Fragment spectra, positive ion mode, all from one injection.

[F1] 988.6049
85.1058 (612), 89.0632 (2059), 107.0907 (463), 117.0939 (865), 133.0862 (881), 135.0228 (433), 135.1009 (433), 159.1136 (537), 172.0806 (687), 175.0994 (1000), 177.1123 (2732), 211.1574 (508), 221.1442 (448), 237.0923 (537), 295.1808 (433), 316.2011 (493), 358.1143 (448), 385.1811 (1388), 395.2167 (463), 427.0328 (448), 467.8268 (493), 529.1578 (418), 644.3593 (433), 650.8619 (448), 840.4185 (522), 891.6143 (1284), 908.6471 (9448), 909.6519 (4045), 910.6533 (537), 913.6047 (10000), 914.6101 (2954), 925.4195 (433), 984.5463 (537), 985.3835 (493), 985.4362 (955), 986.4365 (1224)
Neutral losses: SO3 to 908.6471. No confident formula. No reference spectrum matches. tR 347 s.

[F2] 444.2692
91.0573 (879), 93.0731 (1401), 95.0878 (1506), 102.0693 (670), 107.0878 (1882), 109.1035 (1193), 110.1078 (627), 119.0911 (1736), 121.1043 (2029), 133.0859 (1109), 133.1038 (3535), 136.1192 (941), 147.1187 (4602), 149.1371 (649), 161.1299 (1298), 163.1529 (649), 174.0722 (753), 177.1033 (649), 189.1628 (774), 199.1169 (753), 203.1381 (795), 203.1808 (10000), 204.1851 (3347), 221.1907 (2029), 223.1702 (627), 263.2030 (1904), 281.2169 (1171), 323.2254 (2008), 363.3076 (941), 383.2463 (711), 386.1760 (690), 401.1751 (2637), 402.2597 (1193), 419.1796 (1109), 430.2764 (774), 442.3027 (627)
Neutral losses: C2H2O to 402.2597. No confident formula. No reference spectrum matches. tR 354 s.

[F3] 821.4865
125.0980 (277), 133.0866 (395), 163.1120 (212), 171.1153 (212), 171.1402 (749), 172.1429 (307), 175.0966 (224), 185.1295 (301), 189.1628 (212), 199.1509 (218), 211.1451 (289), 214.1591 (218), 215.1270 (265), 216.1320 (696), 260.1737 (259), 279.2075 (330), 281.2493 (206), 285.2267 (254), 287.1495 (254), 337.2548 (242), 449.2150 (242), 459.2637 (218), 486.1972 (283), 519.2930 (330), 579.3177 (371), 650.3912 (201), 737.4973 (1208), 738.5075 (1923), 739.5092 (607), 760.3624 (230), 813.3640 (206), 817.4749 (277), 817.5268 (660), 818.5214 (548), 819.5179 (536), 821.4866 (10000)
Best ion formula, uncertain: C39H74NaO16+. Another ion of the same compound would help confirm this. tR 355 s.

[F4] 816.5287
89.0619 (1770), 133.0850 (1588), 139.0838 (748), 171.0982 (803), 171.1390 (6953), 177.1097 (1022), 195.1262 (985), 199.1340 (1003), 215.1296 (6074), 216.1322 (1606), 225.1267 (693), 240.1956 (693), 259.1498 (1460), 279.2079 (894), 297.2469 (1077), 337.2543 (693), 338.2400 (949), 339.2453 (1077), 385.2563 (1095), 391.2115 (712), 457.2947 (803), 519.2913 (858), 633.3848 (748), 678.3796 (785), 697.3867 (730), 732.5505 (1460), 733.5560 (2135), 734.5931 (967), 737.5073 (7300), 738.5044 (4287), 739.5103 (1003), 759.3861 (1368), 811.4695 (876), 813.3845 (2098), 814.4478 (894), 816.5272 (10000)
The ion is C39H78NO16+. This scan alone may not settle the call. tR 355 s.

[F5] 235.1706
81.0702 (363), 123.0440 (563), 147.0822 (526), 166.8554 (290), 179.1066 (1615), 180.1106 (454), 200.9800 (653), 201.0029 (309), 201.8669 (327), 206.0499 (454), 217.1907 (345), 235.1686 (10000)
The ion is C15H23O2+. This scan alone may not settle the call. tR 360 s.

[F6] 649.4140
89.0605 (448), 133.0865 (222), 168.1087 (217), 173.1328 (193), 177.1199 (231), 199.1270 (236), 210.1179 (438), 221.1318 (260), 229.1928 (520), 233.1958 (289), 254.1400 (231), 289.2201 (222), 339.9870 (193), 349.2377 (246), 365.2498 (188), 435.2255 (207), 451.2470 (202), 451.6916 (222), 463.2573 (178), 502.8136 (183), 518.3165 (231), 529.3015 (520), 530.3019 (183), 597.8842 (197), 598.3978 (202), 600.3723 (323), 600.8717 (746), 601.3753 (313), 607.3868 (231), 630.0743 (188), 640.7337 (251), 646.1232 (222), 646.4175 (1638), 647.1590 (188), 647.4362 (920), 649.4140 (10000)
The ion is C31H62NaO12+. Another ion of the same compound would help confirm this. tR 361 s.

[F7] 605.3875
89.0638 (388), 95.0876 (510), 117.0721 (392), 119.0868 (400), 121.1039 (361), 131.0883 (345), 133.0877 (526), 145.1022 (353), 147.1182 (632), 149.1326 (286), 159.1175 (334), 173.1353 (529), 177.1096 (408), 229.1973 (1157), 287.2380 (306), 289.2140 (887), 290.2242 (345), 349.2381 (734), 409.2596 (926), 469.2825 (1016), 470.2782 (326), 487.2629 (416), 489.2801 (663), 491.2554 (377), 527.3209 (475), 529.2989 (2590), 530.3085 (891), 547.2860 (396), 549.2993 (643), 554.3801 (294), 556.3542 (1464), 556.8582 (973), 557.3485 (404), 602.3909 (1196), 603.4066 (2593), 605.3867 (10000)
The ion is C29H58NaO11+. Another ion of the same compound would help confirm this. tR 361 s.

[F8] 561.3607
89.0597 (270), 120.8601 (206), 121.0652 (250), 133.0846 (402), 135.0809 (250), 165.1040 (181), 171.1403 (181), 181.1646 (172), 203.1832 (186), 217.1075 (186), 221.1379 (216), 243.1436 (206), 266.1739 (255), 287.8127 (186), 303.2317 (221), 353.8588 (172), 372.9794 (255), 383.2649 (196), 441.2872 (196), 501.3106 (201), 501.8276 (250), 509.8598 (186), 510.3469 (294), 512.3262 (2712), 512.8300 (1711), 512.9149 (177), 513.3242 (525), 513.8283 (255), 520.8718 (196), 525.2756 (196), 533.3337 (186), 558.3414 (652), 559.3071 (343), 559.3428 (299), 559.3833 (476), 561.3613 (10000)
By mass alone: 135.0809 C9H11O+, 121.0652 C8H9O+, 89.0597 C4H9O2+. No confident formula. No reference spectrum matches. tR 361 s.

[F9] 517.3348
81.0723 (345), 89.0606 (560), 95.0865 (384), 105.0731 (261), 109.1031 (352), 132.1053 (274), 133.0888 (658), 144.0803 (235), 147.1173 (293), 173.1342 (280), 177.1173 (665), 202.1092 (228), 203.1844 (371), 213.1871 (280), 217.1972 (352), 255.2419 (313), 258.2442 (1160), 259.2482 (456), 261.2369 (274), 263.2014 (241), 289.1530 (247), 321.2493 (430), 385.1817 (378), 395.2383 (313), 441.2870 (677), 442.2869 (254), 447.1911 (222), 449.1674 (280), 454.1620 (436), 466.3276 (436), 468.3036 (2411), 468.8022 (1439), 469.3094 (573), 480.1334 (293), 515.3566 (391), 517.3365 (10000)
By mass alone: 147.1173 C11H15+, 144.0803 C10H10N+. No confident formula. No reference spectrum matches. tR 362 s.

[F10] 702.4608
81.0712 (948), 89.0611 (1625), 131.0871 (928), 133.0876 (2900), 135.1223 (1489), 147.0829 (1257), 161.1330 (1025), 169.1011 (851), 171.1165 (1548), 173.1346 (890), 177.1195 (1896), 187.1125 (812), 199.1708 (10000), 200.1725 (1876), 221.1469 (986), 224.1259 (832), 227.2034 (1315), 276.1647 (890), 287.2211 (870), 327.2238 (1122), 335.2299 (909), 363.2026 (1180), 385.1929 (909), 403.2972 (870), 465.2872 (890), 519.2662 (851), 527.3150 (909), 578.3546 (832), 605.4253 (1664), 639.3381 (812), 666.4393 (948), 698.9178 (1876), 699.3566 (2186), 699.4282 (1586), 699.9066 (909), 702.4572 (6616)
Best ion formula, uncertain: C33H68NO14+. This scan alone may not settle the call. tR 365 s.

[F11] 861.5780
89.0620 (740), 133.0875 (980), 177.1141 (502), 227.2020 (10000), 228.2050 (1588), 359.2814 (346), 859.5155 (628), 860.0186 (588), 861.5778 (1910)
Best ion formula, uncertain: C42H85O17+. Another ion of the same compound would help confirm this. tR 375 s.

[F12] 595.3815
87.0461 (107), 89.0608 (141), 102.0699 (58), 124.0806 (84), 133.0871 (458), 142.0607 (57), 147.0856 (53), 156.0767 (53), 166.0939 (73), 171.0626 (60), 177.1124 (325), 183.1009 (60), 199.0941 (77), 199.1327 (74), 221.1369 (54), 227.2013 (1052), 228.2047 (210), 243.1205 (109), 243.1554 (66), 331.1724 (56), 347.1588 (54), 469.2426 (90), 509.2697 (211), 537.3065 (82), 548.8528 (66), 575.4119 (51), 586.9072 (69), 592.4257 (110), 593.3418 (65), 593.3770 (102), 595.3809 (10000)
C31H56NaO9+; most likely C31H56O9 as [M+Na]+. No structure assigned. Another ion of the same compound would help confirm this. Estimated probability 0.85. tR 387 s.
Peak assignments: 171.0626 C6H12NaO4+ | 183.1009 C10H15O3+ | 199.0941 C8H16NaO4+ | 199.1327 C11H19O3+ | 227.2013 C14H27O2+ | 243.1205 C10H20NaO5+ | 243.1554 C11H24NaO4+ | 469.2426 C22H38NaO9+ (loss of C9H18) | 509.2697 C25H42NaO9+ (loss of C6H14) | 595.3809 C31H56NaO9+ precursor

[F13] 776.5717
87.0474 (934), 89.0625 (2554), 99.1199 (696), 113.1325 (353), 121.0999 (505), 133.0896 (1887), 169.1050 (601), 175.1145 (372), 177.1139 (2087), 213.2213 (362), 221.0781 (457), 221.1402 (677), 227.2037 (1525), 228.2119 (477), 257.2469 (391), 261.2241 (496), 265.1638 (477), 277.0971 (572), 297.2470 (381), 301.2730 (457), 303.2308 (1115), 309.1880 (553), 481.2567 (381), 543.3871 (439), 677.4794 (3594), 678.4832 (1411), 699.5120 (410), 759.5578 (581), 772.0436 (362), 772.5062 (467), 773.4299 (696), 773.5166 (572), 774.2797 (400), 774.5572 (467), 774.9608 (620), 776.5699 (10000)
Best ion formula, uncertain: C38H82NO14+. This scan alone may not settle the call. tR 395 s.

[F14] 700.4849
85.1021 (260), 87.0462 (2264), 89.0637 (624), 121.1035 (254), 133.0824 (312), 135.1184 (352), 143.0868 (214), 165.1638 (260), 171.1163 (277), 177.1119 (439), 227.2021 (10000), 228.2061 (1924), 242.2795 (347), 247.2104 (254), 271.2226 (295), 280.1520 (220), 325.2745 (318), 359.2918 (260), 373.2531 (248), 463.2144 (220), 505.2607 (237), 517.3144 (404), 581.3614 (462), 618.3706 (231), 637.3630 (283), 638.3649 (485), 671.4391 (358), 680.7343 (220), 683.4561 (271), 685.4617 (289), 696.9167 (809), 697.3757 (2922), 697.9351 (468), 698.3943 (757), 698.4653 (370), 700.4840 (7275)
The ion is C34H70NO13+. This scan alone may not settle the call. tR 405 s.

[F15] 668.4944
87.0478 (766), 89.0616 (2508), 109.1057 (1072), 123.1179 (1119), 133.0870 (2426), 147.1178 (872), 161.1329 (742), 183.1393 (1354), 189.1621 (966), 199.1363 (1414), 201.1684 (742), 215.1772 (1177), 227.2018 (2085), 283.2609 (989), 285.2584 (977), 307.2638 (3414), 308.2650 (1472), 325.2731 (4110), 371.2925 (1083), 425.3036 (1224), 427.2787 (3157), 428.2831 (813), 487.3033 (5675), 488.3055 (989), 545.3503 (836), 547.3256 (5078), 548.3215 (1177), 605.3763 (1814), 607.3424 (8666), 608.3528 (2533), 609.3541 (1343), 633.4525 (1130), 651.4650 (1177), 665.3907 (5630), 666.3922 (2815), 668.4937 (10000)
Best ion formula, uncertain: C34H70NO11+. This spectrum alone may not be enough to confirm it. tR 406 s.

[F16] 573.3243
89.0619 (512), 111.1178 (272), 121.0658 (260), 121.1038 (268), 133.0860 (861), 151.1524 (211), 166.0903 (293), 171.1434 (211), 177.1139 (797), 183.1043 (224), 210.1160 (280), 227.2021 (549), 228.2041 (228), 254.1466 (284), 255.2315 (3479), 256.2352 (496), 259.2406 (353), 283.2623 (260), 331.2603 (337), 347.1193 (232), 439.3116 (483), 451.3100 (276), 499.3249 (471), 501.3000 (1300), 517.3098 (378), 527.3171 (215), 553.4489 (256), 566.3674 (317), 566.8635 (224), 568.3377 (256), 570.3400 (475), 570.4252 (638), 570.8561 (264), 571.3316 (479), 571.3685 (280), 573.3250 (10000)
Neutral losses: C2H2O3 to 499.3249. No confident formula. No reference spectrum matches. tR 406 s.

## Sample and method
Species: Homo sapiens
Acquired on: maXis
Study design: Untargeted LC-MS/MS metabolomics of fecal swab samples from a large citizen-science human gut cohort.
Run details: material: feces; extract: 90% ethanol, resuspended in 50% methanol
Project: AmericanGut3K dataset
